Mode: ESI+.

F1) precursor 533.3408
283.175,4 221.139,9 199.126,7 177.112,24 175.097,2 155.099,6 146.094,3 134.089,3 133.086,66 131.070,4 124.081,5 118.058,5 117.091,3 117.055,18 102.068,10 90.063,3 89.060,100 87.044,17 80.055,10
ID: Fragments with one fitting formula: 133.086 C6H13O3+, 117.055 C5H9O3+, 89.060 C4H9O2+, 87.044 C4H7O2+. tR 5.7 min.

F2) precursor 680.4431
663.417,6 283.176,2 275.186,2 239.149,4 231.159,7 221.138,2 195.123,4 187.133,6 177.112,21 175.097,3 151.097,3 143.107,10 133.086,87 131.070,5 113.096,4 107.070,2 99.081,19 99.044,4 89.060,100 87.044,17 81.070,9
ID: Tentatively OCCOCCOCCOCCOCCOCCOCCCCOCCOCCOCCOCCOCCOCCOCCO or a related isomer (C30H62O15, [M+NH4]+). Likely class: Organooxygen compounds. tR 5.8 min.
Possible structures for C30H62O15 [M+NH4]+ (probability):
  CCOCCOCCOCCOCCOCCOCCOCCOCCOCCOCCOCCOCCOCCOCCO 0.30
  OCCOCCOCCOCCOCCOCCOCCCCOCCOCCOCCOCCOCCOCCOCCO 0.17
  none of these 0.53
Fragment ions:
  81.070: C6H9+
  87.044: C4H7O2+
  89.060: C4H9O2+
  99.081: C6H11O+
  113.096: C7H13O+
  131.070: C6H11O3+
  133.086: C6H13O3+
  143.107: C8H15O2+
  177.112: C8H17O4+
  187.133: C10H19O3+
  195.123: C8H19O5+
  231.159: C12H23O4+
  663.417: C30H63O15+ (loss of NH3)

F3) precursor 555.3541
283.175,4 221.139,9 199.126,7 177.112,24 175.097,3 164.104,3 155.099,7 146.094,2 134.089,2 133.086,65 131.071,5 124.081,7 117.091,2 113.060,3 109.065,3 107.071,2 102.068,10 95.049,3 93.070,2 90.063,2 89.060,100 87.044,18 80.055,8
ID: Fragments with one fitting formula: 133.086 C6H13O3+, 89.060 C4H9O2+, 87.044 C4H7O2+. Ranked ion formulas (unconfirmed): C30H51O9+, score 0.20. tR 5.8 min.

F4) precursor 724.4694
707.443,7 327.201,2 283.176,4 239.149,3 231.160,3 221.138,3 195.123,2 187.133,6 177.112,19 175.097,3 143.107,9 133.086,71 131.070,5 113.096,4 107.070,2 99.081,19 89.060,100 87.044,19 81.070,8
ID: Best ion formula, uncertain: C32H70NO16+. tR 5.8 min.
Possible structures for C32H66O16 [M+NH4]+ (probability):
  OCCOCCOCCOCCOCCOCCOCCOCCCCOCCOCCOCCOCCOCCOCCOCCO (in silico) 0.11
  CCOCCOCCOCCOCCOCCOCCOCCOCCOCCOCCOCCOCCOCCOCCOCCO 0.04
  none of these 0.85
Fragment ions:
  81.070: C6H9+
  87.044: C4H7O2+
  89.060: C4H9O2+
  99.081: C6H11O+
  131.070: C6H11O3+
  133.086: C6H13O3+
  143.107: C8H15O2+
  177.112: C8H17O4+
  187.133: C10H19O3+
  283.176: C12H27O7+
  707.443: C32H67O16+ (loss of NH3)

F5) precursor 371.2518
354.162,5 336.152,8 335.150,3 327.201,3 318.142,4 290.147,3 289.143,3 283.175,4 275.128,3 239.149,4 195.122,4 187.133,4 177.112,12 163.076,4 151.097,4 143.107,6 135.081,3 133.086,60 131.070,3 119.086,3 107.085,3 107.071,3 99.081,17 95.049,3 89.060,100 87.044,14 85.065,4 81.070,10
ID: Fragments with one fitting formula: 143.107 C8H15O2+, 133.086 C6H13O3+, 99.081 C6H11O+, 89.060 C4H9O2+, 87.044 C4H7O2+, 81.070 C6H9+. tR 5.8 min.

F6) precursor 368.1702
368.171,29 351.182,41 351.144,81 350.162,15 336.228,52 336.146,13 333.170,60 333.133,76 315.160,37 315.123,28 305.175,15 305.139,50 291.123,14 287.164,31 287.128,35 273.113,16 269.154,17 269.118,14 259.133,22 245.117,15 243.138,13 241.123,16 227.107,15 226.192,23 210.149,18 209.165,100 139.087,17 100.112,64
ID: Ion formula C18H26NO7+; adduct and structure open. tR 5.8 min.
Fragment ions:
  210.149: C12H20NO2+
  227.107: C15H15O2+
  241.123: C16H17O2+
  243.138: C16H19O2+
  245.117: C15H17O3+
  259.133: C16H19O3+
  269.118: C17H17O3+ (loss of CH9NO4)
  273.113: C16H17O4+ (loss of C2H9NO3)
  287.128: C17H19O4+ (loss of CH7NO3)
  291.123: C16H19O5+ (loss of C2H7NO2)
  305.139: C17H21O5+ (loss of CH5NO2)
  315.123: C18H19O5+ (loss of 2 H2O + NH3)
  333.133: C18H21O6+ (loss of H2O + NH3)
  336.146: C17H22NO6+ (loss of CH4O)
  351.144: C18H23O7+ (loss of NH3)
  368.171: C18H26NO7+ (precursor)

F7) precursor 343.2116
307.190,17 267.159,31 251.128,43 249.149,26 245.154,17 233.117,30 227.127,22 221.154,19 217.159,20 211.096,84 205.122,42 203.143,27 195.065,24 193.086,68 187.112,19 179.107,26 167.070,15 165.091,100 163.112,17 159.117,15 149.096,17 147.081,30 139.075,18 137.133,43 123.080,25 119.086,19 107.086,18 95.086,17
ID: C18H31O6+; most likely C18H30O6 as [M+H]+. No structure assigned. tR 5.9 min.
Fragment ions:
  95.086: C7H11+
  107.086: C8H11+
  119.086: C9H11+
  123.080: C8H11O+
  137.133: C10H17+
  139.075: C8H11O2+
  147.081: C10H11O+
  149.096: C10H13O+
  159.117: C12H15+
  163.112: C11H15O+
  165.091: C10H13O2+
  167.070: C9H11O3+
  179.107: C11H15O2+
  187.112: C13H15O+
  211.096: C11H15O4+
  217.159: C15H21O+
  221.154: C14H21O2+
  227.127: C12H19O4+
  245.154: C16H21O2+ (loss of C2H10O4)
  249.149: C15H21O3+ (loss of C3H10O3)
  267.159: C15H23O4+ (loss of C3H8O2)
  307.190: C18H27O4+ (loss of 2 H2O)

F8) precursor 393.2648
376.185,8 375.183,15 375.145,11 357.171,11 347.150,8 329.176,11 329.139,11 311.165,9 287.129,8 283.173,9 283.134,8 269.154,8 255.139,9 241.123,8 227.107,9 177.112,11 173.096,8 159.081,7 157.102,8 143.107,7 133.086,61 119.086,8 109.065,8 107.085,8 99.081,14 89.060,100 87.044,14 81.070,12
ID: Best ion formula, uncertain: C23H37O5+. tR 6.0 min.
Fragment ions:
  81.070: C6H9+
  87.044: C4H7O2+
  99.081: C6H11O+
  107.085: C8H11+
  109.065: C7H9O+
  119.086: C9H11+
  143.107: C8H15O2+
  157.102: C12H13+
  159.081: C11H11O+
  173.096: C12H13O+

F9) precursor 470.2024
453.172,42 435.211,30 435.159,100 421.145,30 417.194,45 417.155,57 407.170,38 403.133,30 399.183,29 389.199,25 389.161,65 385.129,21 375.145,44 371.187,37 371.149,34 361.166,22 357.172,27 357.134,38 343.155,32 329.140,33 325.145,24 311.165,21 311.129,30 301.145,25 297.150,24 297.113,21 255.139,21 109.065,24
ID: C22H32NO10+; most likely C22H28O10 as [M+NH4]+. No structure assigned. tR 6.0 min.
Fragment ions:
  109.065: C7H9O+
  255.139: C17H19O2+
  297.150: C19H21O3+
  311.129: C19H19O4+
  311.165: C20H23O3+
  329.140: C19H21O5+
  357.134: C20H21O6+
  371.149: C21H23O6+ (loss of CH9NO4)
  375.145: C20H23O7+ (loss of C2H9NO3)
  385.129: C21H21O7+ (loss of CH11NO3)
  389.161: C21H25O7+ (loss of CH7NO3)
  407.170: C21H27O8+ (loss of CH5NO2)
  417.155: C22H25O8+ (loss of 2 H2O + NH3)

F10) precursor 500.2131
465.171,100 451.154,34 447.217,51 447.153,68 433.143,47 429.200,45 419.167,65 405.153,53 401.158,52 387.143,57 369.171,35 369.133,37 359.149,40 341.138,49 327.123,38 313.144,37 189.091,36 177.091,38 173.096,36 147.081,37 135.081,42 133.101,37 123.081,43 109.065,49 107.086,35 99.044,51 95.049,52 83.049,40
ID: Ion formula C23H34NO11+; adduct and structure open. tR 6.0 min.
Fragment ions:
  83.049: C5H7O+
  95.049: C6H7O+
  99.044: C5H7O2+
  107.086: C8H11+
  109.065: C7H9O+
  123.081: C8H11O+
  133.101: C10H13+
  135.081: C9H11O+
  147.081: C10H11O+
  173.096: C12H13O+
  177.091: C11H13O2+
  189.091: C12H13O2+
  341.138: C20H21O5+
  359.149: C20H23O6+
  369.133: C21H21O6+
  369.171: C22H25O5+
  387.143: C21H23O7+
  429.200: C20H31NO9+•

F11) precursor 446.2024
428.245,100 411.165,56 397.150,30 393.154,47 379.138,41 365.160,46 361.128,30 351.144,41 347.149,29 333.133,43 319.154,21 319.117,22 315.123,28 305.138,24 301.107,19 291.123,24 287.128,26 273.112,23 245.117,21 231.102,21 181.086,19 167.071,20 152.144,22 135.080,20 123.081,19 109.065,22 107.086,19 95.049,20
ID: Ion formula C20H32NO10+; adduct and structure open. tR 6.0 min.
Fragment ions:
  95.049: C6H7O+
  107.086: C8H11+
  109.065: C7H9O+
  123.081: C8H11O+
  135.080: C9H11O+
  152.144: C10H18N+
  167.071: C9H11O3+
  181.086: C10H13O3+
  231.102: C14H15O3+
  245.117: C15H17O3+
  287.128: C17H19O4+
  301.107: C17H17O5+
  305.138: C17H21O5+
  315.123: C18H19O5+
  319.117: C17H19O6+
  319.154: C18H23O5+
  333.133: C18H21O6+
  347.149: C19H23O6+ (loss of CH9NO4)
  351.144: C18H23O7+ (loss of C2H9NO3)
  361.128: C19H21O7+ (loss of CH11NO3)
  365.160: C19H25O7+ (loss of CH7NO3)
  379.138: C19H23O8+ (loss of CH9NO2)
  393.154: C20H25O8+ (loss of 2 H2O + NH3)
  397.150: C19H25O9+ (loss of CH7NO)
  411.165: C20H27O9+ (loss of H2O + NH3)

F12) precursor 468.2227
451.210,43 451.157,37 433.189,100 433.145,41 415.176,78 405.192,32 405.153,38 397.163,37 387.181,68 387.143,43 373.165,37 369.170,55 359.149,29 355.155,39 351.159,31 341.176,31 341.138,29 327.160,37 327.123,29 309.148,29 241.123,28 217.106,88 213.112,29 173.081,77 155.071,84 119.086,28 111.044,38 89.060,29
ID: C23H34NO9+; most likely C23H30O9 as [M+NH4]+. No structure assigned. tR 6.0 min.
Fragment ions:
  89.060: C4H9O2+
  111.044: C6H7O2+
  119.086: C9H11+
  155.071: C8H11O3+
  173.081: C8H13O4+
  213.112: C11H17O4+
  241.123: C16H17O2+
  309.148: C20H21O3+
  327.160: C20H23O4+
  341.138: C20H21O5+
  341.176: C21H25O4+
  351.159: C22H23O4+
  355.155: C21H23O5+
  359.149: C20H23O6+
  369.170: C22H25O5+ (loss of CH9NO4)
  373.165: C21H25O6+ (loss of C2H9NO3)
  387.181: C22H27O6+ (loss of CH7NO3)
  405.192: C22H29O7+ (loss of CH5NO2)
  415.176: C23H27O7+ (loss of 2 H2O + NH3)

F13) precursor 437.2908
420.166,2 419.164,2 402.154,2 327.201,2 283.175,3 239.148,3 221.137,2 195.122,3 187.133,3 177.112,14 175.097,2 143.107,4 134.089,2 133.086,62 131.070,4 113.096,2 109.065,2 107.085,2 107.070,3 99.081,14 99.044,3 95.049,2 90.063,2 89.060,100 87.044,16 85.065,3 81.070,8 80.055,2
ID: Fragments with one fitting formula: 133.086 C6H13O3+, 99.081 C6H11O+, 89.060 C4H9O2+, 87.044 C4H7O2+, 81.070 C6H9+. Ranked ion formulas (unconfirmed): C25H41O6+, score 0.20. tR 6.0 min.

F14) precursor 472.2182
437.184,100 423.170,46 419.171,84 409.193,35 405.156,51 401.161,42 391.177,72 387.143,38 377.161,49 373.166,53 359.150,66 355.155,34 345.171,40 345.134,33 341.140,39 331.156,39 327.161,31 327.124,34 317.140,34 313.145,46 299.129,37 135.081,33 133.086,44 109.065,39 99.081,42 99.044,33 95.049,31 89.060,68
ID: C22H34NO10+; most likely C22H30O10 as [M+NH4]+. No structure assigned. tR 6.1 min.
Fragment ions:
  89.060: C4H9O2+
  95.049: C6H7O+
  99.044: C5H7O2+
  99.081: C6H11O+
  109.065: C7H9O+
  133.086: C6H13O3+
  135.081: C9H11O+
  327.124: C19H19O5+
  341.140: C20H21O5+
  345.134: C19H21O6+
  355.155: C21H23O5+
  359.150: C20H23O6+
  387.143: C21H23O7+ (loss of CH11NO3)
  401.161: C22H25O7+ (loss of H9NO3)
  405.156: C21H25O8+ (loss of CH9NO2)
  419.171: C22H27O8+ (loss of 2 H2O + NH3)

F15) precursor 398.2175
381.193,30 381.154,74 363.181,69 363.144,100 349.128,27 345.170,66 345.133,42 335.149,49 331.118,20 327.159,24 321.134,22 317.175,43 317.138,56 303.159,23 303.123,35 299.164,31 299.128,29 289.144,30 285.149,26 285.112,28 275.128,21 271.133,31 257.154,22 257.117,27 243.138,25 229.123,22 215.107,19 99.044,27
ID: C20H32NO7+; most likely C20H28O7 as [M+NH4]+. No structure assigned. tR 6.1 min.
Fragment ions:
  99.044: C5H7O2+
  215.107: C14H15O2+
  257.154: C17H21O2+
  271.133: C17H19O3+
  285.112: C17H17O4+
  285.149: C18H21O3+
  289.144: C17H21O4+
  299.128: C18H19O4+ (loss of C2H13NO3)
  299.164: C19H23O3+ (loss of CH9NO4)
  303.123: C17H19O5+ (loss of C3H13NO2)
  303.159: C18H23O4+ (loss of C2H9NO3)
  317.138: C18H21O5+ (loss of C2H11NO2)
  317.175: C19H25O4+ (loss of CH7NO3)
  321.134: C17H21O6+ (loss of C3H11NO)
  327.159: C20H23O4+ (loss of H9NO3)
  335.149: C18H23O6+ (loss of C2H9NO)
  345.170: C20H25O5+ (loss of 2 H2O + NH3)
  363.181: C20H27O6+ (loss of H2O + NH3)

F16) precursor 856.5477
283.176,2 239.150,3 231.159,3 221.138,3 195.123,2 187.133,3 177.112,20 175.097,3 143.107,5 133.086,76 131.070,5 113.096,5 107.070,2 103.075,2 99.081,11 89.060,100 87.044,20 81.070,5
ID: Best ion formula, uncertain: C38H82NO19+. Likely class: Organooxygen compounds. tR 6.1 min.
Possible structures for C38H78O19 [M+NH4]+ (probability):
  CCC(CO)(COCCOCCOCCOCCOCCOCCOCCOCCO)COCCOCCOCCOCCOCCOCCOCCOCCO (in silico) 0.08
  OCCOCCOCCOCCOCCOCCOCCOCCOCCCCOCCOCCOCCOCCOCCOCCOCCOCCOCCO 0.04
  none of these 0.88
Fragment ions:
  81.070: C6H9+
  87.044: C4H7O2+
  89.060: C4H9O2+
  99.081: C6H11O+
  113.096: C7H13O+
  131.070: C6H11O3+
  133.086: C6H13O3+
  143.107: C8H15O2+
  177.112: C8H17O4+

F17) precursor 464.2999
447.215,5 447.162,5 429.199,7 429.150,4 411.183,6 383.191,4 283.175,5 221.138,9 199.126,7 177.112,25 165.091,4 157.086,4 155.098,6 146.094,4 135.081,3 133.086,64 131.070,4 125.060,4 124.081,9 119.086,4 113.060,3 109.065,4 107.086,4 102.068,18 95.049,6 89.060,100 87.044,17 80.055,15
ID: Fragments with one fitting formula: 133.086 C6H13O3+, 95.049 C6H7O+, 89.060 C4H9O2+, 87.044 C4H7O2+. Ranked ion formulas (unconfirmed): C26H42NO6+, score 0.08. tR 6.1 min.

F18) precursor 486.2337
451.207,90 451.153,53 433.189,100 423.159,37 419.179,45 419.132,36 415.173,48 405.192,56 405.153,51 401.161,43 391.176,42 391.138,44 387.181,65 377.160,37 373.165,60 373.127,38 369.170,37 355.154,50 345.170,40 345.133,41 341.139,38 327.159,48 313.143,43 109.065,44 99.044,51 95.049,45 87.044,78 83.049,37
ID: Ion formula C23H36NO10+; adduct and structure open. tR 6.2 min.
Fragment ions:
  83.049: C5H7O+
  87.044: C4H7O2+
  95.049: C6H7O+
  99.044: C5H7O2+
  109.065: C7H9O+
  327.159: C20H23O4+
  341.139: C20H21O5+
  345.170: C20H25O5+
  355.154: C21H23O5+
  369.170: C22H25O5+
  373.165: C21H25O6+
  377.160: C20H25O7+
  387.181: C22H27O6+ (loss of CH9NO4)
  391.138: C20H23O8+ (loss of C3H13NO2)
  391.176: C21H27O7+ (loss of C2H9NO3)
  405.192: C22H29O7+ (loss of CH7NO3)
  419.179: C18H29NO10+•

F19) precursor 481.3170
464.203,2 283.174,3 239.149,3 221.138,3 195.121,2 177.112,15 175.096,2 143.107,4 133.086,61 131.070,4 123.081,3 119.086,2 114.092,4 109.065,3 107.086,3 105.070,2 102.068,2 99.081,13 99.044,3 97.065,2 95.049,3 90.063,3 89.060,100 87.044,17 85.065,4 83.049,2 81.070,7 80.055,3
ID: Fragments with one fitting formula: 133.086 C6H13O3+, 99.081 C6H11O+, 89.060 C4H9O2+, 87.044 C4H7O2+, 81.070 C6H9+. Ranked ion formulas (unconfirmed): C27H45O7+, score 0.37. tR 6.2 min.

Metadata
Source given for the study: environmental samples
Acquired on: Q Exactive
Study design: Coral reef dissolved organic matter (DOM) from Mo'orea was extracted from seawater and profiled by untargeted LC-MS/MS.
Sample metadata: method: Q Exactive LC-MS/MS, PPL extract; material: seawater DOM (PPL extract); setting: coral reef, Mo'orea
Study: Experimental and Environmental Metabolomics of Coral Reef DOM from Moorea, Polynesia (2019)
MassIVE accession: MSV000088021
